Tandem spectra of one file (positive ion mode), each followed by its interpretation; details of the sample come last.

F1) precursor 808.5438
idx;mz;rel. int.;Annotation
1;184.073;100;C5H15NO4P+
2;370.170;7;
3;371.171;8;
4;589.355;6;
5;590.341;19;C29H53NO9P+
6;650.439;6;C33H65NO9P+
7;790.531;8;
8;806.492;5;
Interpretation: Ion formula probably C45H79NO9P+. It comes off at 5.8 min.

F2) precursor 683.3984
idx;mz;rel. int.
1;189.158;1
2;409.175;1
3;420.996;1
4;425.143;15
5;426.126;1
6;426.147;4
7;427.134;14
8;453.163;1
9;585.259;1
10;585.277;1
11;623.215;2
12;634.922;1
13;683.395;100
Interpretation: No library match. Formula: undetermined. It comes off at 0.5 min.

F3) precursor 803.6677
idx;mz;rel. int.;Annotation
1;125.005;1;
2;184.072;28;C5H15NO4P+
3;465.344;1;C23H50N2O5P+
4;651.533;5;C36H76O7P+
5;745.546;1;
6;745.589;1;C41H82N2O7P+
7;745.623;1;
8;780.593;1;
9;785.630;2;
10;785.683;1;
11;786.603;22;
12;787.587;3;
13;787.608;1;
14;801.084;1;
15;803.659;100;C45H92N2O7P+ (precursor)
Interpretation: C45H92N2O7P+; most likely C45H91N2O7P as [M+H]+. No structure assigned. Confidence 0.74. It comes off at 7.0 min.

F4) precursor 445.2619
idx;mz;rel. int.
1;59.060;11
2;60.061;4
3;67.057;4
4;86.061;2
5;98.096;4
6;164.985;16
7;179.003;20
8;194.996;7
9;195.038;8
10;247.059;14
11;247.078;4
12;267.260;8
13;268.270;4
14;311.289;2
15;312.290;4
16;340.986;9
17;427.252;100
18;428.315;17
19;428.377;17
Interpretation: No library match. Formula: undetermined. Neutral losses: H2O to 427.252. Small ions: 59.060 C2H7N2+. It comes off at 4.6 min.

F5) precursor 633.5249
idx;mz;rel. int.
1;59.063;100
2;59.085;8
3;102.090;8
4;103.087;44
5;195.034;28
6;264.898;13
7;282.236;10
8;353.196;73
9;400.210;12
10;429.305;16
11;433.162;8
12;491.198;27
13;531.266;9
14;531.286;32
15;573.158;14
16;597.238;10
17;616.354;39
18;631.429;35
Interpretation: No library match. Formula: undetermined. Small ions: 103.087 C4H11N2O+, 59.085 C4H11+. It comes off at 3.0 min.

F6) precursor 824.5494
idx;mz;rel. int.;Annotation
1;162.956;6;
2;184.073;98;
3;641.491;7;
4;765.481;100;C44H71NaO7P+
5;766.565;6;
6;766.587;5;
7;812.608;8;
8;813.615;11;
9;818.606;10;
10;821.955;7;
Interpretation: Ion formula probably C47H80NNaO7P+. This ion alone may not settle the call. Confidence 0.62. It comes off at 7.1 min.

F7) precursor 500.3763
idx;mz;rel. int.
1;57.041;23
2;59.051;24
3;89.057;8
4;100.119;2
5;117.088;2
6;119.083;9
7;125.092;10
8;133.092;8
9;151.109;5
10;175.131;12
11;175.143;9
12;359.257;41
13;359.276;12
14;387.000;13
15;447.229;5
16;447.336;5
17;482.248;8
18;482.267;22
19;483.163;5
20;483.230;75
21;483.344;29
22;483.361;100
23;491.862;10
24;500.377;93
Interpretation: Ion formula probably C24H54NO9+. This spectrum alone may not be enough to confirm it. It comes off at 1.1 min.

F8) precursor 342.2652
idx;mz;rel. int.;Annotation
1;58.066;1;C3H8N+
2;85.029;11;C4H5O2+
3;119.087;1;
4;144.102;3;C7H14NO2+
5;163.149;1;C12H19+
6;180.977;2;
7;181.160;2;C12H21O+
8;265.153;1;
9;278.092;1;
10;282.221;2;
11;283.189;12;C16H27O4+
12;289.211;3;
13;307.221;2;
14;307.238;3;
15;325.246;2;
16;342.264;100;C19H36NO4+ (precursor)
Interpretation: Ion formula probably C19H36NO4+. Confidence 0.80. It comes off at 0.6 min.

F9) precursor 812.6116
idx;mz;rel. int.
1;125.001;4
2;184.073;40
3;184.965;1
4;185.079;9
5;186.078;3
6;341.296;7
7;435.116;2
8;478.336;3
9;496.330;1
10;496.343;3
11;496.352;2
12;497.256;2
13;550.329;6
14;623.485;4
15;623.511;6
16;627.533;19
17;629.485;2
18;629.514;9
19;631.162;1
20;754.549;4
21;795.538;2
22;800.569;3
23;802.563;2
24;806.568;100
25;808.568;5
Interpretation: Ion formula probably C46H87NO8P+. It comes off at 6.2 min.

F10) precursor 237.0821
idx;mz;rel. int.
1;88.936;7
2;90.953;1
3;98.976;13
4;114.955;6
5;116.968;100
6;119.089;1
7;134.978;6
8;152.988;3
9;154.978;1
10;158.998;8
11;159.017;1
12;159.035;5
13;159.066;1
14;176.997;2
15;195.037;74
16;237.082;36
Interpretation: Reads as calcium adduct ion (CaC8H21O3S+). Confidence 0.93. It comes off at 2.0 min.

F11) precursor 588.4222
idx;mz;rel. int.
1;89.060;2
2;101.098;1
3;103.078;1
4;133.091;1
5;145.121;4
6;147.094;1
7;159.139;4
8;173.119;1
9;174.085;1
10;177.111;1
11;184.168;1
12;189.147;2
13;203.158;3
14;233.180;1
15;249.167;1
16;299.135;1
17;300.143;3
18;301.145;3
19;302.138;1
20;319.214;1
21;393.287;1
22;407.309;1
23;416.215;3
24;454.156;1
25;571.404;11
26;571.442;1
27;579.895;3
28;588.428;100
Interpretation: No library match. Formula: undetermined. Small ions: 89.060 C4H9O2+. Often a marker: 89.060 (polyethylene glycol unit); isomers are possible. It comes off at 0.6 min.

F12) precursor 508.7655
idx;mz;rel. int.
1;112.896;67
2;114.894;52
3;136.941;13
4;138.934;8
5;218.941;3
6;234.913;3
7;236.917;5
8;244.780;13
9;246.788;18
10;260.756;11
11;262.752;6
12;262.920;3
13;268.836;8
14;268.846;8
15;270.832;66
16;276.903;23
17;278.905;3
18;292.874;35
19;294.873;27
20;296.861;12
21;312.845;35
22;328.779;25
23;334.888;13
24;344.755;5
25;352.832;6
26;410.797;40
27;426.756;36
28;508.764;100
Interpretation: Likely inorganic or metal-containing ion. Confidence 0.80. It comes off at 0.4 min.

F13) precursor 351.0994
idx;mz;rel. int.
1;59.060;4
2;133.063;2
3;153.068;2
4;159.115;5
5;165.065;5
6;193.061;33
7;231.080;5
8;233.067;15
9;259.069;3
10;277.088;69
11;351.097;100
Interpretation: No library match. Candidate ion formulas, none certain: C10H20N2NaO10+ 0.13. Small ions: 59.060 C2H7N2+. It comes off at 1.1 min.

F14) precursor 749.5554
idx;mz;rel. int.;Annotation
1;95.088;1;
2;184.073;4;C5H15NO4P+
3;185.076;1;
4;264.271;1;
5;446.767;1;
6;475.809;2;
7;476.303;1;
8;528.493;1;
9;528.512;4;C36H66NO+
10;529.511;3;
11;530.508;1;
12;546.513;1;
13;546.523;2;C36H68NO2+
14;547.528;4;
15;548.523;1;C39H66N+
16;566.491;1;
17;608.497;1;
18;608.526;1;
19;690.450;1;
20;692.478;1;
21;708.463;1;
22;708.486;1;
23;719.433;1;
24;719.521;4;
25;720.031;8;
26;735.581;1;
27;747.153;1;
28;749.561;100;C43H78N2O6P+ (precursor)
Interpretation: Ion formula probably C43H78N2O6P+. Confidence 0.59. It comes off at 6.1 min.

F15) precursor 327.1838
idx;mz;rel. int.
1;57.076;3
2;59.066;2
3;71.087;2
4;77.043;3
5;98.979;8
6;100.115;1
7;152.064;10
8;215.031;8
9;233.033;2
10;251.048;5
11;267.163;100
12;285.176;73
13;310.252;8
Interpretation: Likely metal adduct ion. Confidence 0.59. It comes off at 1.5 min.

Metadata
Species: Homo sapiens
Sample metadata: treatment: before aromatase inhibitor therapy; clinical group: stopped therapy within 6 months due to arthralgia; time: baseline; material: serum; method: positive mode
Project: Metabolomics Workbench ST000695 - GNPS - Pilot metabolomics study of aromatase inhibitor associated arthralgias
